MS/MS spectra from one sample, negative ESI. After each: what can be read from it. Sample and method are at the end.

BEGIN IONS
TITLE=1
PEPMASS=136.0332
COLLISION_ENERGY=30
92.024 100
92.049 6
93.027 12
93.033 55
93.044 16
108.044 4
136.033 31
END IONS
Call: Composition C5H3N4O-; not identified further. Likely class: Imidazopyrimidines. What was isolated is the M+1 isotope of that ion. The spectrum may be mixed. It comes off at 2.9 min.

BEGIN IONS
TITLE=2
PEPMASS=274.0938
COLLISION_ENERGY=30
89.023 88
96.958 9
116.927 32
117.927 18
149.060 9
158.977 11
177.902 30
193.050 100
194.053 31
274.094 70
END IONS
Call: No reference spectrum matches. No formula scored well. By mass alone: 89.023 C3H5O3-. It comes off at 2.9 min.

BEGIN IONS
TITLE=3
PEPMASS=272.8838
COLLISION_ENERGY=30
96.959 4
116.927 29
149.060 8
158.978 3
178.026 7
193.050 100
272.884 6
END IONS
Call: Reads as inorganic or metal-containing ion. A better scan would help confirm this. The spectrum may be mixed. It comes off at 3.0 min.

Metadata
Sample origin: Mus musculus
Instrument: Thermo Q Exactive Orbitrap
This injection: treatment: unilateral ischemia-reperfusion (UIR); time: day 21 after surgery; material: kidney; strain: C57BL/6; method: negative mode; fg-4592(10 mg/kg): 10
Title: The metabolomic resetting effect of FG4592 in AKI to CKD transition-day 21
